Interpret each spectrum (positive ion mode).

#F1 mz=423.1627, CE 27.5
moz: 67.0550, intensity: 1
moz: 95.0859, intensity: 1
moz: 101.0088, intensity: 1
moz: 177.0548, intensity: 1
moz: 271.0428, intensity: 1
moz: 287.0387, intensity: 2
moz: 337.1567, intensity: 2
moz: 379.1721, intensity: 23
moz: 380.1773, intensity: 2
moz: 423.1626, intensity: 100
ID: Ion C19H28NaO9+, likely [M+Na]+ of C19H28O9; structure open. (p = 0.90).
Peak assignments: 67.0550 C5H7+; 95.0859 C7H11+; 177.0548 C10H9O3+; 271.0428 C9H12NaO8+ (loss of C10H16O); 287.0387 C9H12NaO9+ (loss of C10H16); 379.1721 C18H28NaO7+ (loss of CO2); 423.1626 C19H28NaO9+ precursor
Possible structures for C19H28O9 [M+Na]+ (probability): CC1(C)C2CC=C(COC3OC(COC(=O)CC(=O)O)C(O)C(O)C3O)C1C2 (in silico), p=12%; something else, p=88%

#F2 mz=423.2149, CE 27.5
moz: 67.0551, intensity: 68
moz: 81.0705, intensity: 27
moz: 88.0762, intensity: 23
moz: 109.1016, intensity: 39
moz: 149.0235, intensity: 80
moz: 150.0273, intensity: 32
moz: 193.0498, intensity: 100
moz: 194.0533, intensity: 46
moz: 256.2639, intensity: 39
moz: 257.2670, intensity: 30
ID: Small ions: 109.1016 C8H13+, 88.0762 C4H10NO+.

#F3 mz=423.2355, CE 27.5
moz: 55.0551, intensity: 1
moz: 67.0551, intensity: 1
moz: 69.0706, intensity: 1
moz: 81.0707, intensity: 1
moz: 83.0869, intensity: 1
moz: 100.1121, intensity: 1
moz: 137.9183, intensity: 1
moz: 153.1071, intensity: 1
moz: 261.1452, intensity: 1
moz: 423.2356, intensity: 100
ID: Ion formula probably C21H36NaO7+.

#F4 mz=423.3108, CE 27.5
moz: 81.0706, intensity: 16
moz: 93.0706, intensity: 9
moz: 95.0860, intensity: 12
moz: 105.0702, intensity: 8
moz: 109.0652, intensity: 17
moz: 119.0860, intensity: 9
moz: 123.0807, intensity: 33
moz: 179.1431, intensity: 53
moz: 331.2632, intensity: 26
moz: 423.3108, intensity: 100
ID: Ion C25H43O5+, likely [M+H]+ of C25H42O5; structure open. (p = 0.83).
Peak assignments: 81.0706 C6H9+; 93.0706 C7H9+; 95.0860 C7H11+; 105.0702 C8H9+; 109.0652 C7H9O+; 119.0860 C9H11+; 123.0807 C8H11O+; 179.1431 C12H19O+; 331.2632 C22H35O2+ (loss of C3H8O3); 423.3108 C25H43O5+ precursor
Possible structures for C25H42O5 [M+H]+ (probability): CCCCCc1oc(C=CCCCCCCCCC(=O)OCC(O)CO)c(C)c1C (in silico), p=16%; something else, p=84%

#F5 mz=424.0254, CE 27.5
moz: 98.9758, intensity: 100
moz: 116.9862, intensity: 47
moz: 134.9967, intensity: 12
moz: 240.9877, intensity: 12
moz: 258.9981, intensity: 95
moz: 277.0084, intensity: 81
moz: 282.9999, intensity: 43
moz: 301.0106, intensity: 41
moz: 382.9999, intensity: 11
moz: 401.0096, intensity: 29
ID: Reads as calcium adduct ion (CaC15H16N2O8S+). (p = 0.50).

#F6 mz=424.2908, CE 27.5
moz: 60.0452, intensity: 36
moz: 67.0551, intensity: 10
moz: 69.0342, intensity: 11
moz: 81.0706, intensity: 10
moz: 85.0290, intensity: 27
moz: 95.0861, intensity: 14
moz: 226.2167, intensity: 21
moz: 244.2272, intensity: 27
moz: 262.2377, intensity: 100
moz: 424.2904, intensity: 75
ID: Ion C20H42NO8+, likely [M+H]+ of C20H41NO8; structure open. (p = 0.82).
Peak assignments: 60.0452 C2H6NO+; 67.0551 C5H7+; 69.0342 C4H5O+; 81.0706 C6H9+; 85.0290 C4H5O2+; 95.0861 C7H11+; 226.2167 C14H28NO+ (loss of C6H14O7); 244.2272 C14H30NO2+ (loss of C6H12O6); 262.2377 C14H32NO3+ (loss of C6H10O5); 424.2904 C20H42NO8+ precursor

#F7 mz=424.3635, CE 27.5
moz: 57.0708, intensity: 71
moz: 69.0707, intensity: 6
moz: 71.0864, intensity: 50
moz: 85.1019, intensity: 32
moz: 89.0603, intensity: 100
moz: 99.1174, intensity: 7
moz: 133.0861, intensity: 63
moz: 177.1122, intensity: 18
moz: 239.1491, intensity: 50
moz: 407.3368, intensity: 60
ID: [M+NH4]+ of C22H46O6; a weak lead is Laureth-5, CCCCCCCCCCCCOCCOCCOCCOCCOCCO or something close to it. Likely class: Organooxygen compounds. (p = 0.69).
Peak assignments: 57.0708 C4H9+; 69.0707 C5H9+; 71.0864 C5H11+; 85.1019 C6H13+; 99.1174 C7H15+; 239.1491 C10H23O6+ (loss of C12H27N); 407.3368 C22H47O6+ (loss of NH3)
Possible structures for C22H46O6 [M+NH4]+ (probability): Laureth-5, CCCCCCCCCCCCOCCOCCOCCOCCOCCO, p=69%; CCCCCC(C)CCCCCOCCOCCOCCOCCOCCO, p=7%; CCCCCCCCC(C)CCOCCOCCOCCOCCOCCO, p=6%; CCCCCCC(C)CCCCOCCOCCOCCOCCOCCO, p=3%; something else, p=15%

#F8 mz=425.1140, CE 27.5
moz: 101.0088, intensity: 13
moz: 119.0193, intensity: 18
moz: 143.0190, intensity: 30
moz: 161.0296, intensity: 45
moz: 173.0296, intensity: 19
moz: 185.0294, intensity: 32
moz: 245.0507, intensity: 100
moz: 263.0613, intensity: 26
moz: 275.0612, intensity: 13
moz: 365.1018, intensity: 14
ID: Precursor loses C6H10O5 to 263.0613, C6H12O6 to 245.0507, C12H20O10 to 101.0088.

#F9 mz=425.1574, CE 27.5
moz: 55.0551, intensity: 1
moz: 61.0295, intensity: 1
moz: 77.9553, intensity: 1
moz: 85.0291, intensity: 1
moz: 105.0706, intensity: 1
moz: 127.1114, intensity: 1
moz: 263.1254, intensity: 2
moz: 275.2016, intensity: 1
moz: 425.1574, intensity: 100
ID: Ion formula probably C22H26NaO7+. (p = 0.89).
Peak assignments: 55.0551 C4H7+; 85.0291 C4H5O2+; 105.0706 C8H9+; 127.1114 C8H15O+; 263.1254 C13H20NaO4+ (loss of C9H6O3); 425.1574 C22H26NaO7+ precursor

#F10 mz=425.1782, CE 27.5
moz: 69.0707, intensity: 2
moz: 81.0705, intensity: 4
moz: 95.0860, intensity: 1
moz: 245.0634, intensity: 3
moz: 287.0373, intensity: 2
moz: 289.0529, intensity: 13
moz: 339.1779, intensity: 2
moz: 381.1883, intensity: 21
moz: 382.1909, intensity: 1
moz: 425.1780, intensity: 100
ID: [M+Na]+ of C19H30O9; a weak lead is C=CC(C)(CCC=C(C)C)OC1OC(COC(=O)CC(=O)O)C(O)C(O)C1O or something close to it. (p = 0.50).
Peak assignments: 69.0707 C5H9+; 81.0705 C6H9+; 95.0860 C7H11+; 245.0634 C8H14NaO7+ (loss of C11H16O2); 287.0373 C9H12NaO9+ (loss of C10H18); 289.0529 C9H14NaO9+ (loss of C10H16); 339.1779 C16H28NaO6+ (loss of C3H2O3); 381.1883 C18H30NaO7+ (loss of CO2); 425.1780 C19H30NaO9+ precursor
Possible structures for C19H30O9 [M+Na]+ (probability): C=CC(C)(CCC=C(C)C)OC1OC(COC(=O)CC(=O)O)C(O)C(O)C1O, p=40%; CC(C)=CCCC(C)=CCOC1OC(COC(=O)CC(=O)O)C(O)C(O)C1O, p=19%; something else, p=41%

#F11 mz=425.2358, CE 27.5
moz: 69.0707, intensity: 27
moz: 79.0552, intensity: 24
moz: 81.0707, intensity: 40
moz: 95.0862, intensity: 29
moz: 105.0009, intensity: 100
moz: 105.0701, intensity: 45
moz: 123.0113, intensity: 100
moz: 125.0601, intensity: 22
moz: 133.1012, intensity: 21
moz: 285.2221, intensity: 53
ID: Ranked ion formulas (unconfirmed): C23H37O5S+, score 0.21. Small ions: 133.1012 C10H13+, 125.0601 C7H9O2+, 105.0701 C8H9+, 95.0862 C7H11+.

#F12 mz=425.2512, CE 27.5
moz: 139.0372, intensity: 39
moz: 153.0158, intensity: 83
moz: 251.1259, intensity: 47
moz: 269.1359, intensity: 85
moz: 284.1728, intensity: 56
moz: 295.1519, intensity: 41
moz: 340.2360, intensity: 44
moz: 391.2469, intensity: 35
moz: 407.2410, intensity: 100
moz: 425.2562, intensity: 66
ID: Precursor loses H2O to 407.2410.

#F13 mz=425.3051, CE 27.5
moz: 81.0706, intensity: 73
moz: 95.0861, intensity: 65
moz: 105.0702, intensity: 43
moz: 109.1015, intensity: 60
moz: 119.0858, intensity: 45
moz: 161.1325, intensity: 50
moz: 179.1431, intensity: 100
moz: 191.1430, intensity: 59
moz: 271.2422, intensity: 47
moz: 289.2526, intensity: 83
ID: Ion formula probably C28H41O3+. (p = 0.88).
Peak assignments: 81.0706 C6H9+; 95.0861 C7H11+; 105.0702 C8H9+; 109.1015 C8H13+; 119.0858 C9H11+; 161.1325 C12H17+; 179.1431 C12H19O+; 191.1430 C13H19O+; 271.2422 C20H31+ (loss of C8H10O3); 289.2526 C20H33O+ (loss of C8H8O2)

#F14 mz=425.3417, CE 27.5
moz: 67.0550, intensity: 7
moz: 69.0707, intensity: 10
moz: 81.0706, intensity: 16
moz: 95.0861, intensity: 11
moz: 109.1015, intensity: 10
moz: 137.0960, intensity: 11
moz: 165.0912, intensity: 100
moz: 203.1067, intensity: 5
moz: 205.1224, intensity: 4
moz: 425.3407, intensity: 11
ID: Tentatively alpha-Tocotrienol, CC(C)=CCCC(C)=CCCC(C)=CCCC1(C)CCc2c(C)c(O)c(C)c(C)c2O1 (C29H44O2, [M+H]+). Likely class: Prenol lipids. (p = 0.66).
Peak assignments: 67.0550 C5H7+; 69.0707 C5H9+; 81.0706 C6H9+; 95.0861 C7H11+; 109.1015 C8H13+; 137.0960 C9H13O+; 165.0912 C10H13O2+; 203.1067 C13H15O2+; 205.1224 C13H17O2+; 425.3407 C29H45O2+ precursor
Possible structures for C29H44O2 [M+H]+ (probability): alpha-Tocotrienol, CC(C)=CCCC(C)=CCCC(C)=CCCC1(C)CCc2c(C)c(O)c(C)c(C)c2O1, p=66%; C=CC(=C(C)CCC=C(C)CCCC(C)C)C1(C)CCc2c(C)c(O)c(C)c(C)c2O1, p=3%; something else, p=31%

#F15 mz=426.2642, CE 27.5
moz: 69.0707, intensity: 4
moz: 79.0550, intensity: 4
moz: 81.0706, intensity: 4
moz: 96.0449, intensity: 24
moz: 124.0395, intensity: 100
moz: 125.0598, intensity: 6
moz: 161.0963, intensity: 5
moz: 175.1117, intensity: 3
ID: Ion C26H36NO4+, likely [M+H]+ of C26H35NO4; structure open. Likely class: Prenol lipids. (p = 0.80).
Peak assignments: 79.0550 C6H7+; 96.0449 C5H6NO+; 124.0395 C6H6NO2+; 125.0598 C7H9O2+; 161.0963 C11H13O+

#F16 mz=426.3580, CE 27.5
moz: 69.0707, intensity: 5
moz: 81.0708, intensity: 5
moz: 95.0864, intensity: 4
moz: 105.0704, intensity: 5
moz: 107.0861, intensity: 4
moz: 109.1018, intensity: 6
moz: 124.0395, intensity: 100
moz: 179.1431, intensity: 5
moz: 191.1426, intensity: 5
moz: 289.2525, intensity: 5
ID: Ion formula probably C25H48NO4+. (p = 0.81).
Peak assignments: 69.0707 C5H9+; 81.0708 C6H9+; 95.0864 C7H11+; 105.0704 C8H9+; 107.0861 C8H11+; 109.1018 C8H13+; 124.0395 C6H6NO2+; 179.1431 C12H19O+; 191.1426 C13H19O+

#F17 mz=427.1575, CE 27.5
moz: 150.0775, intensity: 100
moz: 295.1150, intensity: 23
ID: Tentatively CC(O)C(NC(=O)N(C)c1ncnc2c1ncn2C1OC(CO)C(O)C1O)C(=O)O (C16H22N6O8, [M+H]+). Likely class: Purine nucleosides. (p = 0.51).
Peak assignments: 150.0775 C6H8N5+; 295.1150 C11H15N6O4+ (loss of C5H8O4)
Possible structures for C16H22N6O8 [M+H]+ (probability): CC(O)C(NC(=O)N(C)c1ncnc2c1ncn2C1OC(CO)C(O)C1O)C(=O)O, p=51%; something else, p=49%

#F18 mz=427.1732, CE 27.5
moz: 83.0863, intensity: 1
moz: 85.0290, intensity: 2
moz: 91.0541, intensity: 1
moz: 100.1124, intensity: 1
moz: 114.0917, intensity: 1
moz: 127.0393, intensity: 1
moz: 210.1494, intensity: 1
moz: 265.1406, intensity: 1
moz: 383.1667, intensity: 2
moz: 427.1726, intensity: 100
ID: Small ions: 127.0393 C6H7O3+, 114.0917 C6H12NO+, 100.1124 C6H14N+, 91.0541 C7H7+, 85.0290 C4H5O2+. Often a marker: 91.0541 (benzyl or tropylium); isomers are possible.

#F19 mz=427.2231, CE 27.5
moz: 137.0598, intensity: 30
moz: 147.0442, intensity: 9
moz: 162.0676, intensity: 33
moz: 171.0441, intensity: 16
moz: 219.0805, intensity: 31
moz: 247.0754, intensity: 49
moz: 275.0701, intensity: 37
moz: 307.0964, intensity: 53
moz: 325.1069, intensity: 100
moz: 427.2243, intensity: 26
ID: Ranked ion formulas (unconfirmed): C24H31N2O5+, score 0.27.

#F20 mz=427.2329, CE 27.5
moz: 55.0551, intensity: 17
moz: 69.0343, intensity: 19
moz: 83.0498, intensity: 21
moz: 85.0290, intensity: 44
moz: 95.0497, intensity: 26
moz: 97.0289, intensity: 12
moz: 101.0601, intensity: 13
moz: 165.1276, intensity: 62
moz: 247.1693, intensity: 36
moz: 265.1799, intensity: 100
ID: Ion C22H35O8+, likely [M+H]+ of C22H34O8; structure open. (p = 0.75).
Peak assignments: 55.0551 C4H7+; 69.0343 C4H5O+; 83.0498 C5H7O+; 85.0290 C4H5O2+; 95.0497 C6H7O+; 97.0289 C5H5O2+; 101.0601 C5H9O2+; 165.1276 C11H17O+; 247.1693 C16H23O2+ (loss of C6H12O6); 265.1799 C16H25O3+ (loss of C6H10O5)

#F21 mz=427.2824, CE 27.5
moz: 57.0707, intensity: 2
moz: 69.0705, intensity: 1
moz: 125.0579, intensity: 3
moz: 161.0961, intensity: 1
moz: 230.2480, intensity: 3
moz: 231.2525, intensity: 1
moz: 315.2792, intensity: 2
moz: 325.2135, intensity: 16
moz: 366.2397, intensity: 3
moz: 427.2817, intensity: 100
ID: Ion formula probably C25H40NaO4+. (p = 0.70).
Peak assignments: 57.0707 C4H9+; 69.0705 C5H9+; 125.0579 C5H10NaO2+; 161.0961 C11H13O+; 325.2135 C20H30NaO2+ (loss of C5H10O2); 427.2817 C25H40NaO4+ precursor

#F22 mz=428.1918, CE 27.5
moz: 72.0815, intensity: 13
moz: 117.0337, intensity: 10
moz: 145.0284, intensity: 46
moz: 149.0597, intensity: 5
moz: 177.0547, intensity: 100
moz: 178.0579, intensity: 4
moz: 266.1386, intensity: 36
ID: Ion C20H30NO9+, likely [M+H]+ of C20H29NO9; structure open. (p = 0.86).
Peak assignments: 72.0815 C4H10N+; 117.0337 C8H5O+; 145.0284 C9H5O2+; 149.0597 C9H9O2+; 177.0547 C10H9O3+; 266.1386 C14H20NO4+ (loss of C6H10O5)

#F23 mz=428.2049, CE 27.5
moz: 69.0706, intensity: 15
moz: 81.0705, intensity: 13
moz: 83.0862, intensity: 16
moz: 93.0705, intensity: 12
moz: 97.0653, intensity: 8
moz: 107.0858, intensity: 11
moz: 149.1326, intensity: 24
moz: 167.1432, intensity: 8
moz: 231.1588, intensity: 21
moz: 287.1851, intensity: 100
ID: Ranked ion formulas (unconfirmed): C17H35NO9P+, score 0.36; C22H31NNaO6+, score 0.08. Precursor loses C2H8NO4P to 287.1851. Small ions: 167.1432 C11H19O+, 149.1326 C11H17+, 107.0858 C8H11+, 97.0653 C6H9O+, 93.0705 C7H9+, 83.0862 C6H11+.

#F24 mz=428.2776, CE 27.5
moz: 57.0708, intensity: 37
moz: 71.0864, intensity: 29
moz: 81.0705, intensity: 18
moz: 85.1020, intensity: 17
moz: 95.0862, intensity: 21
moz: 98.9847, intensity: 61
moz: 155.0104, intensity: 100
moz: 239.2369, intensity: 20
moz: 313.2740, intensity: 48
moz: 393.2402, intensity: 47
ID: Probably LPA 16:0, C19H39O7P, as [M+NH4]+. (p = 0.77).
Peak assignments: 57.0708 C4H9+; 71.0864 C5H11+; 81.0705 C6H9+; 85.1020 C6H13+; 95.0862 C7H11+; 98.9847 H4O4P+; 155.0104 C3H8O5P+; 239.2369 C16H31O+ (loss of C3H12NO6P); 393.2402 C19H38O6P+ (loss of H2O + NH3)

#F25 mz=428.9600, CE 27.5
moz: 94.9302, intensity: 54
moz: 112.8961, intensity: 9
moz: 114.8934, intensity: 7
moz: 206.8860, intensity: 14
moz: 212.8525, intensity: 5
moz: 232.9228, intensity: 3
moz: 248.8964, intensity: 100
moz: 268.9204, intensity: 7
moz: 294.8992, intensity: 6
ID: Reads as inorganic or metal-containing ion. (p = 0.65).

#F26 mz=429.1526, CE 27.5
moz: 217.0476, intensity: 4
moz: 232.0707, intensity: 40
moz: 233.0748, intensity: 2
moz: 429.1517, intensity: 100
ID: Tentatively COc1cc(C(O)C(CO)Oc2c(OC)cc(C=CCO)cc2OC)ccc1O (C21H26O8, [M+Na]+). (p = 0.59).
Peak assignments: 217.0476 C10H10NaO4+; 232.0707 C11H13NaO4+•; 429.1517 C21H26NaO8+ precursor
Possible structures for C21H26O8 [M+Na]+ (probability): COc1cc(C(O)C(CO)Oc2c(OC)cc(C=CCO)cc2OC)ccc1O, p=59%; COc1ccc(C(O)C(CO)Oc2c(OC)cc(C=CCO)cc2OC)cc1O, p=4%; something else, p=37%

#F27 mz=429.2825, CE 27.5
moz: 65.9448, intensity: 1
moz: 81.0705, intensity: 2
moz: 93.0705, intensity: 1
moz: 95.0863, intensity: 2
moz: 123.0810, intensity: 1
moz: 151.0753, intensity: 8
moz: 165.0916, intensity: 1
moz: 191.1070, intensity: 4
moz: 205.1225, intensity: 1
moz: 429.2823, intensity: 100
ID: Ranked ion formulas (unconfirmed): C27H41O2S+, score 0.68. If C27H41O2S+: assigned ions: 205.1225 C13H17O2+, 191.1070 C12H15O2+, 165.0916 C10H13O2+, 151.0753 C9H11O2+, 123.0810 C8H11O+, 95.0863 C7H11+, 93.0705 C7H9+, 81.0705 C6H9+.

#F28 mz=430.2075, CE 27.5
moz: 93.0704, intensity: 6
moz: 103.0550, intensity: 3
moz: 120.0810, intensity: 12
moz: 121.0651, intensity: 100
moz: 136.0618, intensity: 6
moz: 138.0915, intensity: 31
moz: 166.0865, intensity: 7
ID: Ion formula probably C20H32NO9+. (p = 0.55).
Peak assignments: 93.0704 C7H9+; 120.0810 C8H10N+; 121.0651 C8H9O+; 138.0915 C8H12NO+; 166.0865 C9H12NO2+

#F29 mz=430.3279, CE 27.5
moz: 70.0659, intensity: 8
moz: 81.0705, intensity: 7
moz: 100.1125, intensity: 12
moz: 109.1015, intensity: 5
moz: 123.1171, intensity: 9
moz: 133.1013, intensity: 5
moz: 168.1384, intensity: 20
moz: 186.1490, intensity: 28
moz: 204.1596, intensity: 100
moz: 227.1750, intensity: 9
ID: Ranked ion formulas (unconfirmed): C22H44N3O5+, score 0.66. Top candidate: [M+H]+ of C22H43N3O5. If C22H44N3O5+: main product ions: 227.1750 C12H23N2O2+, 204.1596 C10H22NO3+, 186.1490 C10H20NO2+, 168.1384 C10H18NO+, 133.1013 C10H13+, 123.1171 C9H15+, 109.1015 C8H13+, 100.1125 C6H14N+, 81.0705 C6H9+, 70.0659 C4H8N+.

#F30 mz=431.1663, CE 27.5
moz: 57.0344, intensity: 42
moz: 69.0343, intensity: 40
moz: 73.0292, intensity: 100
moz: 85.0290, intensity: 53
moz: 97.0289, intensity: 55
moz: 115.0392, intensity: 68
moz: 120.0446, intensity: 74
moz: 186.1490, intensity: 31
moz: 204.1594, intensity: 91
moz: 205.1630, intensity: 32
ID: Small ions: 115.0392 C5H7O3+, 97.0289 C5H5O2+, 85.0290 C4H5O2+.

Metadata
Source given for the study: Sagittaria trifolia
Instrument: Q Exactive
Study: Reference metabolome of Sagittaria trifolia, several tissues, redundant spectra removed
